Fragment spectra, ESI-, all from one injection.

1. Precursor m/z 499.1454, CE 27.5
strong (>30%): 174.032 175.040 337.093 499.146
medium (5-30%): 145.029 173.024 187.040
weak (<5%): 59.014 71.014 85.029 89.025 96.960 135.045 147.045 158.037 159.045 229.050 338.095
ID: C22H27O13-; most likely C22H28O13 as [M-H]-. No structure assigned. Class: Organooxygen compounds.
Peak formulas, by exact mass: 145.029 = C9H5O2-; 174.032 = C10H6O3-•; 175.040 = C10H7O3-; 187.040 = C11H7O3-; 337.093 = C16H17O8- (C6H10O5 lost); 499.146 = precursor
Candidates for C22H28O13 [M-H]-, with the chance of each: 0.10 OCC1OC(Oc2cc(O)c(OC3OC(CO)C(O)C(O)C3O)c3ccccc23)C(O)C(O)C1O; 0.90 something else

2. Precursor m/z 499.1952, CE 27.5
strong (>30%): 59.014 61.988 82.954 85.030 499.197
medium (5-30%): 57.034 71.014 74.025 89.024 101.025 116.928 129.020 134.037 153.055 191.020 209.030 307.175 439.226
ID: Small ions: 153.055 C8H9O3-, 129.020 C5H5O4-, 101.025 C4H5O3-, 89.024 C3H5O3-, 85.030 C4H5O2-, 74.025 C2H4NO2-, 71.014 C3H3O2-, 59.014 C2H3O2-, 57.034 C3H5O-. No confident formula. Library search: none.

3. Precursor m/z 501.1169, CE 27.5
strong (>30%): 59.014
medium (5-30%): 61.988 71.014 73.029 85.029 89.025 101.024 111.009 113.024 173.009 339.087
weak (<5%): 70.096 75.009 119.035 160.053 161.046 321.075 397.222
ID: C22H26ClO11-; most likely C22H26O11 as [M+Cl]-. No structure assigned.
Peak formulas, by exact mass: 59.014 = C2H3O2-; 71.014 = C3H3O2-; 73.029 = C3H5O2-; 85.029 = C4H5O2-; 89.025 = C3H5O3-; 101.024 = C4H5O3-; 111.009 = C5H3O3-; 113.024 = C5H5O3-; 119.035 = C4H7O4-; 161.046 = C6H9O5-; 173.009 = C6H5O6-; 321.075 = C13H18ClO7- (C9H8O4 lost); 339.087 = C19H15O6- (C3H11ClO5 lost)

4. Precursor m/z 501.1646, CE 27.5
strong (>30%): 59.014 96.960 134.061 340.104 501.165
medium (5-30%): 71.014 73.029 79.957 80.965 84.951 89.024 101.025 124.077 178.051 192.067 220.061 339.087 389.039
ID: Small ions: 124.077 C7H10NO-, 101.025 C4H5O3-, 89.024 C3H5O3-, 73.029 C3H5O2-, 71.014 C3H3O2-, 59.014 C2H3O2-. No confident formula. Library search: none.

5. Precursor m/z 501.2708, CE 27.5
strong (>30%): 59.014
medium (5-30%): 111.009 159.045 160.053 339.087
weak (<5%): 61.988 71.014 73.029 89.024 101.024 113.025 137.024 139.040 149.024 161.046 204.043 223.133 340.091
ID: Candidate ion formulas, none certain: C25H41O10- (score 0.85, explains 78%). If C25H41O10-: peaks explained: 159.045 C10H7O2-, 111.009 C5H3O3-, 59.014 C2H3O2-. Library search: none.

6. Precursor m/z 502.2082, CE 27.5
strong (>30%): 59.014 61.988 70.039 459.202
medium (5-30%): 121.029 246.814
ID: Best ion formula, uncertain: C26H32NO9-.
Peak formulas, by exact mass: 59.014 = C2H3O2-; 121.029 = C7H5O2-; 459.202 = C25H31O8- (HNCO lost)

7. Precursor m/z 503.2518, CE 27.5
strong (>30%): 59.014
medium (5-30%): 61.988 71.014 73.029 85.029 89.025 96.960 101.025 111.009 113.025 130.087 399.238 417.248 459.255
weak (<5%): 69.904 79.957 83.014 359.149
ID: C24H39O11-; most likely C24H40O11 as [M-H]-. No structure assigned.
Peak formulas, by exact mass: 59.014 = C2H3O2-; 71.014 = C3H3O2-; 73.029 = C3H5O2-; 85.029 = C4H5O2-; 89.025 = C3H5O3-; 101.025 = C4H5O3-; 111.009 = C5H3O3-; 113.025 = C5H5O3-; 399.238 = C21H35O7- (C3H4O4 lost)

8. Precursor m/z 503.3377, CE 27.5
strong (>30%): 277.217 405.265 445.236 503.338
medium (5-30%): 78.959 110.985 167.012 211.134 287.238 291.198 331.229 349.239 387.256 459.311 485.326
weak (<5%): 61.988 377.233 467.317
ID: C30H47O6-; most likely C30H48O6 as [M-H]-. No structure assigned.
Peak formulas, by exact mass: 211.134 = C12H19O3-; 277.217 = C18H29O2-; 287.238 = C20H31O-; 291.198 = C18H27O3-; 331.229 = C21H31O3- (C9H16O3 lost); 349.239 = C21H33O4- (C9H14O2 lost); 377.233 = C22H33O5- (C8H14O lost); 405.265 = C24H37O5- (C6H10O lost); 459.311 = C28H43O5- (C2H4O lost); 467.317 = C30H43O4- (2 H2O lost); 503.338 = precursor

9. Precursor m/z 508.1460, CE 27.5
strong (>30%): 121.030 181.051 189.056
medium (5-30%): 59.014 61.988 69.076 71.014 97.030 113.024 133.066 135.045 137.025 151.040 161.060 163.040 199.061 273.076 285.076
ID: Small ions: 113.024 C5H5O3-, 97.030 C5H5O2-, 71.014 C3H3O2-, 59.014 C2H3O2-. No confident formula. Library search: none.

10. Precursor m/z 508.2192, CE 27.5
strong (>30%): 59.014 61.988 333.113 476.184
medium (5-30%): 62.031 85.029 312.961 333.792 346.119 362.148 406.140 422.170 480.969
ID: Small ions: 85.029 C4H5O2-, 59.014 C2H3O2-. No confident formula. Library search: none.

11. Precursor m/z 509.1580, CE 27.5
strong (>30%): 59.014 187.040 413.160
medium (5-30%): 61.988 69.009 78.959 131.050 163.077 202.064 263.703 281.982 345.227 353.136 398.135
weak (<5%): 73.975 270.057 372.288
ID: Small ions: 69.009 C2HN2O-, 59.014 C2H3O2-. No confident formula. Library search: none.

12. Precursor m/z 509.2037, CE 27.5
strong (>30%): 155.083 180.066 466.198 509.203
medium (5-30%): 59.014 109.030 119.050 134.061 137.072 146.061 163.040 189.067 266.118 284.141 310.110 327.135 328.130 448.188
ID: Best ion formula, uncertain: C26H29N4O7-.
Peak formulas, by exact mass: 59.014 = C2H3O2-; 109.030 = C6H5O2-; 119.050 = C8H7O-; 134.061 = C8H8NO-; 137.072 = C7H9N2O-; 146.061 = C9H8NO-; 155.083 = C7H11N2O2-; 163.040 = C9H7O3-; 180.066 = C9H10NO3-; 189.067 = C10H9N2O2-; 266.118 = C17H16NO2-; 284.141 = C16H18N3O2-; 327.135 = C18H19N2O4- (C8H10N2O3 lost); 328.130 = C17H18N3O4- (C9H11NO3 lost); 448.188 = C25H26N3O5- (CH3NO2 lost); 466.198 = C25H28N3O6- (HNCO lost); 509.203 = precursor

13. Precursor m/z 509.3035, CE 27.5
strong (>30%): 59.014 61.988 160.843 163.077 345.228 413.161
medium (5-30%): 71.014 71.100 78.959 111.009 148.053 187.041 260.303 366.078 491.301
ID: Small ions: 111.009 C5H3O3-, 71.014 C3H3O2-, 59.014 C2H3O2-. No confident formula. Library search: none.

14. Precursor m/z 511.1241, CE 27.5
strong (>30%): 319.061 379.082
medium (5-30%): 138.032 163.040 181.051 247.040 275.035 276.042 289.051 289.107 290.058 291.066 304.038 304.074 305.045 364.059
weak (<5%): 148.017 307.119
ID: Tentatively Acutissimalignan a, COc1cc2c(OC3OCC(O)C(O)C3O)c3c(c(-c4ccc5c(c4)OCO5)c2cc1OC)C(=O)OC3 or a related isomer (C26H24O11, [M-H]-).
Peak formulas, by exact mass: 163.040 = C9H7O3-; 181.051 = C9H9O4-; 290.058 = C18H10O4-•; 291.066 = C18H11O4-; 319.061 = C19H11O5- (C7H12O6 lost); 379.082 = C21H15O7- (C5H8O4 lost)
Candidates for C26H24O11 [M-H]-, with the chance of each: 0.30 tuberculatin, COc1cc2c(OC3OCC(O)(CO)C3O)c3c(c(-c4ccc5c(c4)OCO5)c2cc1OC)C(=O)OC3; 0.30 Acutissimalignan a, COc1cc2c(OC3OCC(O)C(O)C3O)c3c(c(-c4ccc5c(c4)OCO5)c2cc1OC)C(=O)OC3; 0.40 something else

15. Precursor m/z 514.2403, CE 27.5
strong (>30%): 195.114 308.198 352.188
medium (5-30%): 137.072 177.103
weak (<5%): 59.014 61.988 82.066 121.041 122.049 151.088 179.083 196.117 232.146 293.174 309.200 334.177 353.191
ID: Losses from the precursor: C6H10O5 to 352.188. Small ions: 137.072 C7H9N2O-. No confident formula. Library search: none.

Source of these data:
Source given for the study: Rostellularia procumbens
Acquired on: Q Exactive
Dataset: Reference metabolome of Rostellularia procumbens, several tissues, redundant spectra removed
